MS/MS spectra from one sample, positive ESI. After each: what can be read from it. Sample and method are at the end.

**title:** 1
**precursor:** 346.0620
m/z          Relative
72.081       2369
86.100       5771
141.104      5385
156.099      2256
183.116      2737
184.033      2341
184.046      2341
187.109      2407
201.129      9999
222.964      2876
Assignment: Ion formula probably C11H16N5O4S2+. The call may need more than this one scan. Retention 3.3 min.

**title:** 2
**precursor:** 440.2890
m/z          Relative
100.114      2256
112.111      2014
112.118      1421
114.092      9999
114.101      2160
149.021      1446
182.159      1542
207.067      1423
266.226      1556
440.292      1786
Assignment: [M+H]+ of C26H37N3O3; best candidate, uncertain: MN-25, COc1cccc2c(C(=O)NC3C4(C)CCC(C4)C3(C)C)cn(CCN3CCOCC3)c12. Retention 5.9 min.
Chance of each structure for C26H37N3O3 [M+H]+: MN-25, COc1cccc2c(C(=O)NC3C4(C)CCC(C4)C3(C)C)cn(CCN3CCOCC3)c12, p=0.51; other, p=0.49
Assigned peaks: 112.111 = C7H14N+; 114.092 = C6H12NO+; 114.101 = C5H12N3+; 440.292 = C26H38N3O3+ precursor

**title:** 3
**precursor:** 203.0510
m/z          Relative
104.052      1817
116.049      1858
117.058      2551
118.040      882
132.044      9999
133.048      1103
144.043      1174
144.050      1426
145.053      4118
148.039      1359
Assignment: Likely calcium adduct ion: CaC9H11N2O+. Retention 4.2 min.

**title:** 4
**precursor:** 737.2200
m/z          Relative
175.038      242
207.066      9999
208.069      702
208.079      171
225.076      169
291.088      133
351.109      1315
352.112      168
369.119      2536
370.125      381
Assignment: Ion C34H41O18+, likely [M+H-H2O]+ of C34H42O19; structure open. Likely class: Cinnamic acids and derivatives. Retention 5.1 min.
Chance of each structure for C34H42O19 [M+H-H2O]+: 1,2-Disinapoylgentiobiose, COc1cc(C=CC(=O)OC2OC(COC3OC(CO)C(O)C(O)C3O)C(O)C(O)C2OC(=O)C=Cc2cc(OC)c(O)c(OC)c2)cc(OC)c1O, p=0.06; 3',6-Disinapoylsucrose, COc1cc(C=CC(=O)OCC2OC(OC3(CO)OC(CO)C(O)C3OC(=O)C=Cc3cc(OC)c(O)c(OC)c3)C(O)C(O)C2O)cc(OC)c1O, p=0.06; COc1cc(C=CC(=O)OCC2OC(CO)(OC3OC(CO)C(O)C(OC(=O)C=Cc4cc(OC)c(O)c(OC)c4)C3O)C(O)C2O)cc(OC)c1O, p=0.03; other, p=0.85
Assigned peaks: 207.066 = C11H11O4+; 351.109 = C17H19O8+; 369.119 = C17H21O9+

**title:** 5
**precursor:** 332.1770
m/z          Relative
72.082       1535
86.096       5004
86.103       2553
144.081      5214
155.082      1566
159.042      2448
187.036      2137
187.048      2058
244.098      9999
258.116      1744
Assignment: Ion formula probably C21H22N3O+. Retention 2.6 min.
Chance of each structure for C21H21N3O [M+H]+: CCCN1C(=O)C2(NCCc3c2[nH]c2ccccc32)c2ccccc21, p=0.38; other, p=0.62
Assigned peaks: 72.082 = C4H10N+; 86.096 = C5H12N+; 144.081 = C10H10N+

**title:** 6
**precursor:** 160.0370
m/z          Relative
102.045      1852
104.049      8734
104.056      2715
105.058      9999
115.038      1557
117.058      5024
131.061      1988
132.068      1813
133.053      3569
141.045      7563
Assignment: Ion formula probably C7H7NNaO2+. The call may need more than this one scan. Retention 5.4 min.

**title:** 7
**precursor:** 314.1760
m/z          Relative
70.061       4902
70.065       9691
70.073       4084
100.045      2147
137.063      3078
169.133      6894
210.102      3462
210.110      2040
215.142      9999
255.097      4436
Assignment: Ion formula probably C19H24NO3+. Some main peaks are unassigned, so the spectrum may be mixed. Retention 2.9 min.

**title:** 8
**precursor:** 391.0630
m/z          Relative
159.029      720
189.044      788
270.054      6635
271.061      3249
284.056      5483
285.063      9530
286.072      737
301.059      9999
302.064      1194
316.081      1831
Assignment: Reads as metal adduct ion. Retention 5.1 min.

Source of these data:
Source given for the study: cover crops
Preparation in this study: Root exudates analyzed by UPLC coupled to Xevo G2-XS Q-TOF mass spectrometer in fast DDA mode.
Sample metadata: material: root exudate
Dataset: CoverCrop RootExudates LCMS/MS DDA
